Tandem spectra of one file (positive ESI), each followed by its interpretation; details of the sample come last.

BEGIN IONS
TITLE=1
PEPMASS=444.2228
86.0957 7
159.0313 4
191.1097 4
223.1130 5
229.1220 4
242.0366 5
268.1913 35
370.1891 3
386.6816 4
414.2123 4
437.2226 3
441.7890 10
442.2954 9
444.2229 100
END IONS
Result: Neutral losses: CH2O to 414.2123, C6H8O6 to 268.1913. Formula: undetermined. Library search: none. Retention time: 184 s.

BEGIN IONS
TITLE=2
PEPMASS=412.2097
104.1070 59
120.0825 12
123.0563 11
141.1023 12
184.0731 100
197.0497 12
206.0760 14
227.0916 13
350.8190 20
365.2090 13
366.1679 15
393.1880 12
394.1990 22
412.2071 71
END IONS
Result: Neutral losses: H2O to 394.1990, C2H6O to 366.1679. By mass alone: 141.1023 C7H13N2O+, 104.1070 C5H14NO+. Formula: undetermined. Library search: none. Retention time: 184 s.

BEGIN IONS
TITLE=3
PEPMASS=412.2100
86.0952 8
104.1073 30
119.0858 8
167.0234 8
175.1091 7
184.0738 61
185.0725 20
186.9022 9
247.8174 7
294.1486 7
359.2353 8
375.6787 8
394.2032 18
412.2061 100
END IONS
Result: By mass alone: 119.0858 C9H11+, 104.1073 C5H14NO+. Formula: undetermined. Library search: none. Retention time: 186 s.

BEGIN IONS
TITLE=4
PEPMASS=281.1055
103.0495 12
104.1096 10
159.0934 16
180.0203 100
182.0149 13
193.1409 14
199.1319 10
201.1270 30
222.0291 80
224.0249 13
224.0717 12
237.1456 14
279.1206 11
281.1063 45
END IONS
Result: Ion formula probably C14H18ClN2O2+. A better scan would help confirm this. Retention time: 187 s.

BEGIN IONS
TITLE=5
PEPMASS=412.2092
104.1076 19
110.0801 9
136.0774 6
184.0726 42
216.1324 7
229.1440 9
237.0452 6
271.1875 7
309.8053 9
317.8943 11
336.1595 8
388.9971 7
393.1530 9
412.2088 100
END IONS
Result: Ion formula probably C17H35NO8P+. A better scan would help confirm this. Retention time: 187 s.

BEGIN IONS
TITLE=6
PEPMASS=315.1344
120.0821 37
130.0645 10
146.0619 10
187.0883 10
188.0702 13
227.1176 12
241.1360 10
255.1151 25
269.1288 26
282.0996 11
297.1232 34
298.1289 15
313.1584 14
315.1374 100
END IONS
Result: Neutral losses: H2O to 297.1232, CH2O2 to 269.1288. Formula: undetermined. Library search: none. Retention time: 187 s.

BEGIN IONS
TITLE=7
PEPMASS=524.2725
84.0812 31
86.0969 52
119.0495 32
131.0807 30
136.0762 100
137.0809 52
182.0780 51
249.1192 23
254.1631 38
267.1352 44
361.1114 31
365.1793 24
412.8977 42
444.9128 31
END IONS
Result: By mass alone: 137.0809 C5H13O4+, 136.0762 C8H10NO+, 86.0969 C5H12N+, 84.0812 C5H10N+. Formula: undetermined. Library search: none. Retention time: 189 s.

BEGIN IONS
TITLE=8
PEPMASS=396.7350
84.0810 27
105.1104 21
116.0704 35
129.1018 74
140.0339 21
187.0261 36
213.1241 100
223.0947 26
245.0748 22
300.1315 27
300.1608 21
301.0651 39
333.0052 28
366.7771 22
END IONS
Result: By mass alone: 140.0339 C6H6NO3+, 116.0704 C5H10NO2+, 84.0810 C5H10N+. Formula: undetermined. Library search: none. Retention time: 189 s.

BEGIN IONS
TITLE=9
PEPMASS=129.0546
89.9312 4
98.0262 8
101.0597 100 C5H9O2+ loss of CO
102.0639 7
107.9170 6
110.9114 6
111.0835 5
129.0555 24 C6H9O3+ (precursor)
END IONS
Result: The ion is C6H9O3+. A better scan would help confirm this. Retention time: 190 s.

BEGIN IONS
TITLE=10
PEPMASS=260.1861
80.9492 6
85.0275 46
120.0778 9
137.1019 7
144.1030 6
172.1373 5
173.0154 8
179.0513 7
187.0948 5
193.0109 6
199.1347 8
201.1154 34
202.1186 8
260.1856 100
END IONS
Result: Ion formula probably C13H26NO4+. Retention time: 190 s.

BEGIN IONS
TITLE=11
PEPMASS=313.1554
120.0809 100 C8H10N+ loss of C10H11NO3
121.0839 8
166.0875 13
167.0914 1
188.0681 2
267.1528 2
313.1561 20 C18H21N2O3+ (precursor)
END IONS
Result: Tentatively Phe-Phe, NC(Cc1ccccc1)C(=O)NC(Cc1ccccc1)C(=O)O or a related isomer (C18H20N2O3, [M+H]+). Class: Carboxylic acids and derivatives. A better scan would help confirm this. Retention time: 191 s.
Chance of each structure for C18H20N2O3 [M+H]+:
  Phe-Phe, NC(Cc1ccccc1)C(=O)NC(Cc1ccccc1)C(=O)O (0.52)
  Cc1ccc(NC(=O)NC(Cc2ccccc2)C(=O)O)cc1C (0.03)
  none of these (0.45)

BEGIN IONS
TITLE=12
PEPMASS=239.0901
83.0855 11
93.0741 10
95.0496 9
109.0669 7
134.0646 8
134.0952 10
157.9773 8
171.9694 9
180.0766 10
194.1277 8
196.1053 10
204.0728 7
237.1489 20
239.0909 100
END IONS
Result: By mass alone: 95.0496 C6H7O+, 83.0855 C6H11+. Formula: undetermined. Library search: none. Retention time: 194 s.

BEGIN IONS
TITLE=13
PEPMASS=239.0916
133.0643 3 C9H9O+ loss of C3H6O4
147.0435 2
147.0808 3
151.0376 2
165.0550 10 C9H9O3+ loss of C3H6O2
175.0759 3 C11H11O2+ loss of CH2O2 + H2O
178.0641 3
179.0709 71 C10H11O3+ loss of C2H4O2
180.0734 10
193.0860 73 C11H13O3+ loss of CH2O2
194.0901 12
221.0806 15 C12H13O4+ loss of H2O
222.0848 2
239.0919 100 C12H15O5+ (precursor)
END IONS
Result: C12H15O5+; most likely C12H14O5 as [M+H]+. No structure assigned. Retention time: 198 s.
Chance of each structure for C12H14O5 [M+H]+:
  3-carboxy-4-methyl-5-propylene-2-furanpropanoic acid, CC=Cc1oc(CCC(=O)O)c(C(=O)O)c1C (0.32)
  3,4-dimethyl-5-carboxyethyl-2-furanacrylic acid, Cc1c(C=CC(=O)O)oc(CCC(=O)O)c1C (0.05)
  none of these (0.63)

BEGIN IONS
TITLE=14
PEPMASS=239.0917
119.0850 2
133.0644 2
147.0434 2
147.0797 3 C10H11O+ loss of C2H4O4
161.0591 2
165.0550 10 C9H9O3+ loss of C3H6O2
175.0748 4 C11H11O2+ loss of CH2O2 + H2O
179.0709 69 C10H11O3+ loss of C2H4O2
180.0740 8
193.0865 67 C11H13O3+ loss of CH2O2
194.0917 6
221.0812 18 C12H13O4+ loss of H2O
222.0853 3
239.0926 100 C12H15O5+ (precursor)
END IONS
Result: C12H15O5+; most likely C12H14O5 as [M+H]+. No structure assigned. Retention time: 200 s.
Chance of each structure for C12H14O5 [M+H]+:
  3-carboxy-4-methyl-5-propylene-2-furanpropanoic acid, CC=Cc1oc(CCC(=O)O)c(C(=O)O)c1C (0.32)
  3,4-dimethyl-5-carboxyethyl-2-furanacrylic acid, Cc1c(C=CC(=O)O)oc(CCC(=O)O)c1C (0.05)
  none of these (0.63)

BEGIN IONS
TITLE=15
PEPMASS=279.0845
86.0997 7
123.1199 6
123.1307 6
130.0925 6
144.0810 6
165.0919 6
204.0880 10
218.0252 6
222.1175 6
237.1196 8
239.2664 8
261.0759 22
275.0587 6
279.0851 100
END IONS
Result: Ion formula probably C12H16NaO6+. A better scan would help confirm this. Retention time: 200 s.

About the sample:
Organism or sample type: Homo sapiens
Mass spectrometer: maXis 4G
Preparation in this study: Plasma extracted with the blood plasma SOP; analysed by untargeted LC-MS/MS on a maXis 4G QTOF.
Material: blood plasma
Clinical group: healthy
Data set: Nobel twin study blood plasma
